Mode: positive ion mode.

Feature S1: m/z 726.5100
597.4872 999
81.0700 268 C6H9+
95.0855 227 C7H11+
93.0698 179 C7H9+
121.1010 127 C9H13+
79.0544 116 C6H7+
109.1010 101 C8H13+
107.0853 97 C8H11+
91.0542 80 C7H7+
119.0855 68 C9H11+
Result: [M+NH4]+ of C40H69O8P; a weak lead is CCC=CCC=CCC=CCCCCCCCC(=O)OC(COC(=O)CCCCCCCC=CCC=CCCCCC)COP(=O)(O)OC or something close to it. Likely class: Glycerophospholipids. Estimated probability 0.66. Elutes at 7.0 min.
Chance of each structure for C40H69O8P [M+NH4]+: CCC=CCC=CCC=CCCCCCCCC(=O)OC(COC(=O)CCCCCCCC=CCC=CCCCCC)COP(=O)(O)OC, p=0.66; CCC=CCC=CCC=CCCCCCCCCCC(=O)OC(COC(=O)CCCCCCCC=CCC=CCCC)COP(=O)(O)OC, p=0.04; something else, p=0.30

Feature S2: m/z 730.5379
573.4876 999 C37H65O4+
618.4561 388
601.5156 343
95.0854 313 C7H11+
134.9815 268
93.0698 212 C7H9+
81.0700 201 C6H9+
109.1009 178 C8H13+
169.0254 156 C4H10O5P+
121.1013 135 C9H13+
Result: Best ion formula, uncertain: C40H77NO8P+. Estimated probability 0.77. Elutes at 7.3 min.

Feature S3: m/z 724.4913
595.4716 999
93.0699 263 C7H9+
95.0855 203 C7H11+
81.0700 197 C6H9+
121.1010 190 C9H13+
79.0543 166 C6H7+
107.0854 146 C8H11+
135.1167 114 C10H15+
91.0542 90 C7H7+
105.0698 83 C8H9+
Result: Best ion formula, uncertain: C40H71NO8P+. Estimated probability 0.86. Elutes at 7.3 min.

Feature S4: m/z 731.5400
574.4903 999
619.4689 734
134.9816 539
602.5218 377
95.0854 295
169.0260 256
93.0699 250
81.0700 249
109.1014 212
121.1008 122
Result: Best ion formula, uncertain: C40H77NO8P+. The selected precursor is its M+1 isotope peak. Estimated probability 0.66. Elutes at 7.4 min.

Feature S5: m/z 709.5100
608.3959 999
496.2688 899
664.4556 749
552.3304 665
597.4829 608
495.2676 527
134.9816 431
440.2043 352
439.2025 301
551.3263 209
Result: No annotation. Elutes at 7.6 min.

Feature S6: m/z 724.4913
595.4717 999
93.0699 361 C7H9+
81.0700 290 C6H9+
95.0855 256 C7H11+
79.0544 248 C6H7+
121.1011 248 C9H13+
107.0854 221 C8H11+
135.1167 158 C10H15+
91.0542 140 C7H7+
109.1011 126 C8H13+
Result: Best ion formula, uncertain: C40H71NO8P+. Estimated probability 0.86. Elutes at 7.7 min.

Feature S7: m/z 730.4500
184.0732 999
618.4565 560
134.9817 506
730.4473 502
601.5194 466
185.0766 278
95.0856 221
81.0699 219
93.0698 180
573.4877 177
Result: Low-mass fragments fit 95.0856 C7H11+, 93.0698 C7H9+, 81.0699 C6H9+. Elutes at 7.7 min.

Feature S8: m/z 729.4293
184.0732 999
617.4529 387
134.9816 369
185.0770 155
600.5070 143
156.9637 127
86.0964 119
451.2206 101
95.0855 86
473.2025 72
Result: Low-mass fragments fit 95.0855 C7H11+, 86.0964 C5H12N+. Elutes at 7.7 min.

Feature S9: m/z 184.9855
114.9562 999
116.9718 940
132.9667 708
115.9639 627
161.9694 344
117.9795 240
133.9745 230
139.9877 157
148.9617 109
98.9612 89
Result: Likely inorganic or metal-containing ion. Estimated probability 0.80. Elutes at 7.7 min.

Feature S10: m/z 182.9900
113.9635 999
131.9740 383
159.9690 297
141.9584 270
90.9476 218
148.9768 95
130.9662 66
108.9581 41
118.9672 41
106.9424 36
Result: Likely inorganic or metal-containing ion. Estimated probability 0.80. Elutes at 7.7 min.

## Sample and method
Organism or sample type: Cucumis melo
MS platform: Q Exactive
Run details: root section: inicio; time: 5 days after seed treatment; treatment: Bacillus subtilis tasA mutant; extract: methanol; material: radicle section (root)
Title: Roots metabolome analysis bacteria
